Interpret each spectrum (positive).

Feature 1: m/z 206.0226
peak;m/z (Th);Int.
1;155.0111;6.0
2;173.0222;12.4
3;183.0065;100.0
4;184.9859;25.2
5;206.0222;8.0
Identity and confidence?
Tentative composition C6H9NO5P+. A better scan would help confirm this. Much of the strong signal is not assigned to this ion. Elutes at 0.4 min.

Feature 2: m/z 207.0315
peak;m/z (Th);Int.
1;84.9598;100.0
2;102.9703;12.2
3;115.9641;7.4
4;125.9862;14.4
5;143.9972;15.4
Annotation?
Likely inorganic or metal-containing ion. Estimated probability 0.80. Elutes at 4.7 min.

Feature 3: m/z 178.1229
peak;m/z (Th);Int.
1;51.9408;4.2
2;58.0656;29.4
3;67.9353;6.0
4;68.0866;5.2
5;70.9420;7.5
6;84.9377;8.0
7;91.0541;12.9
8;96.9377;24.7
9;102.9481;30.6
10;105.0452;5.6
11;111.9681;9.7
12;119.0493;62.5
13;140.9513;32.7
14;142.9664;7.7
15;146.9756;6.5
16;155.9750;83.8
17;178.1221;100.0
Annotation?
Tentative composition C11H16NO+. This spectrum alone may not be enough to confirm it. Elutes at 5.5 min.

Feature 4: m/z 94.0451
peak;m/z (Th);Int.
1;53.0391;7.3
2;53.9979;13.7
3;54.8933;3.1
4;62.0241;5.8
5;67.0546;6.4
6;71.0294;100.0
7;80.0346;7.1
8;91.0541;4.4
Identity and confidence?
No annotation. Elutes at 5.7 min.

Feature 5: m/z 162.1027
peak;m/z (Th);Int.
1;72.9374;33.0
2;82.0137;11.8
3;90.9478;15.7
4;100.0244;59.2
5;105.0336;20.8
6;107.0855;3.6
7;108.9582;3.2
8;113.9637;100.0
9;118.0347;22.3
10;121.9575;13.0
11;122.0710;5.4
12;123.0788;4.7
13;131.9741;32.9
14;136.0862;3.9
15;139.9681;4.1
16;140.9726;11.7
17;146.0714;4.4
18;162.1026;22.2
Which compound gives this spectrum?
Tentative composition C9H12N3+. This spectrum alone may not be enough to confirm it. Much of the strong signal is not assigned to this ion. Elutes at 7.4 min.

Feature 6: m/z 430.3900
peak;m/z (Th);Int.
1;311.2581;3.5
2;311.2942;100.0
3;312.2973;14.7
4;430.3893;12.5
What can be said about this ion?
Tentative composition C25H52NO4+. Estimated probability 0.87. Elutes at 7.5 min.
Fragment ions: 311.2942 = C20H39O2+; 430.3893 = C25H52NO4+ (precursor)
Possible structures for C25H52NO4 [M]+ (probability): bis(2-hydroxyethyl)-methyl-(2-octadecanoyloxyethyl)azanium, CCCCCCCCCCCCCCCCCC(=O)OCC[N+](C)(CCO)CCO 0.45; other 0.55

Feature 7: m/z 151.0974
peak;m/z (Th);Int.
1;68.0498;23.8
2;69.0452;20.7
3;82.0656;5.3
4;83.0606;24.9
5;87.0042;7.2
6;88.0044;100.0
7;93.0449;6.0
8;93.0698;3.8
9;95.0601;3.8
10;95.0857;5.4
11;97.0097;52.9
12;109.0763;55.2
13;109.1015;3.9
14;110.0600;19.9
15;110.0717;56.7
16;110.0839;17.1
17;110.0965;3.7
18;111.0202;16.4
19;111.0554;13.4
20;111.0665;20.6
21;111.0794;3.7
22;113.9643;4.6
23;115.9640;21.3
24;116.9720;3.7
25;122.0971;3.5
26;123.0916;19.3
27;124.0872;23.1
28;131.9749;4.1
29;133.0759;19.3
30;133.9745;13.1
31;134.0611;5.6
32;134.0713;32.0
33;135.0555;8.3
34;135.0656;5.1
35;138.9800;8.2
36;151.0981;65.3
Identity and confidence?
Losses from the precursor: NH3 to 134.0713, HCN to 124.0872. Elutes at 8.7 min.

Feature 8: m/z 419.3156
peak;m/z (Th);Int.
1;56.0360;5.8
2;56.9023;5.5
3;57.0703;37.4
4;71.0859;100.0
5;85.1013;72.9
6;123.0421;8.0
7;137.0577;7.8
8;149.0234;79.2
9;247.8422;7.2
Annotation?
Formula candidates: C26H43O4+ 0.86. Top candidate: [M+H]+ of C26H42O4. If C26H43O4+: fragments: 149.0234 C8H5O3+, 85.1013 C6H13+, 71.0859 C5H11+, 57.0703 C4H9+. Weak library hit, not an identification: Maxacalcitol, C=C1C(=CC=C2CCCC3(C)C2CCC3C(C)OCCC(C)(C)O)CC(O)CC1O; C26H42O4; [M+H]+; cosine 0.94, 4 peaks. Elutes at 9.4 min.

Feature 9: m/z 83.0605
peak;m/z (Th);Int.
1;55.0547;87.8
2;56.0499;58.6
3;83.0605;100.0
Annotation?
Ion C4H7N2+, likely [M+H]+ of C4H6N2; structure open. Elutes at 10.5 min.

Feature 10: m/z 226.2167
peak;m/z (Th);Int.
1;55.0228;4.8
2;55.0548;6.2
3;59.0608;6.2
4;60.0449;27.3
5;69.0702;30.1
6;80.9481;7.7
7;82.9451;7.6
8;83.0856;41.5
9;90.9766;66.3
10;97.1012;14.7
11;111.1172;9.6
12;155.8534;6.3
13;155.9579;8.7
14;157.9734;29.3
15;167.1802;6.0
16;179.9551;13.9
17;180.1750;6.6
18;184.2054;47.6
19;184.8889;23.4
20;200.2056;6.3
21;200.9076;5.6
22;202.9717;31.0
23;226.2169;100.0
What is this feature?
Tentative composition C14H28NO+. This spectrum alone may not be enough to confirm it. Elutes at 11.9 min.

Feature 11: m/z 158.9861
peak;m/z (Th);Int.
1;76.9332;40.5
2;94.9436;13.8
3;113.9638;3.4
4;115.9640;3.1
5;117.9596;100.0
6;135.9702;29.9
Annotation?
Likely inorganic or metal-containing ion. Estimated probability 0.80. Elutes at 12.0 min.

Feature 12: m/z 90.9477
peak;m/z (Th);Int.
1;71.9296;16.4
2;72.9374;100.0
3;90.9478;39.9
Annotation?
Probably not a sample metabolite as such: iron adduct ion, FeH3O2+. Estimated probability 0.94. Elutes at 12.5 min.

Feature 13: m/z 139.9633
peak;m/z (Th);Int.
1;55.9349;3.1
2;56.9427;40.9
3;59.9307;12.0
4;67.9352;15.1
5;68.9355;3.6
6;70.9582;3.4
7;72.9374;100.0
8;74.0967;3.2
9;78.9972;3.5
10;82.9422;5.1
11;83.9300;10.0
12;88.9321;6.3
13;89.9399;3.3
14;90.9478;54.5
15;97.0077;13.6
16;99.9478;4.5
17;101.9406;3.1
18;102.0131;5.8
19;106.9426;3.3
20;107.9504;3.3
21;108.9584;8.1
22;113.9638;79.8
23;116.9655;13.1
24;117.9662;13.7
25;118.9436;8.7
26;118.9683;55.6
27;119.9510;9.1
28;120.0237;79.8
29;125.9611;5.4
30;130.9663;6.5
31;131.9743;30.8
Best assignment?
Likely inorganic or metal-containing ion. Estimated probability 0.80. Elutes at 12.5 min.

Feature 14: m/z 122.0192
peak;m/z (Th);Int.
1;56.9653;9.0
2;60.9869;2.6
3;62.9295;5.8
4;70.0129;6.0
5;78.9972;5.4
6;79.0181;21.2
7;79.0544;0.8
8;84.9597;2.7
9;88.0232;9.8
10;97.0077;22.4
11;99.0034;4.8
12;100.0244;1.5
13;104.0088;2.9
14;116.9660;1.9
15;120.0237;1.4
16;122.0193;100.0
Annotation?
Losses from the precursor: H2O to 104.0088. Elutes at 12.5 min.

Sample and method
Instrument: Q Exactive
Preparation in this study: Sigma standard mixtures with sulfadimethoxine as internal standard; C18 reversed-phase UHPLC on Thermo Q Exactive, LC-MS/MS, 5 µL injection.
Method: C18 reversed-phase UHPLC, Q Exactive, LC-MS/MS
Run type: standard
Material: Sigma chemical standard mixture
Project: ONR - Primary - Standards
Keywords: metabolomics, ONR, SEED, Standards
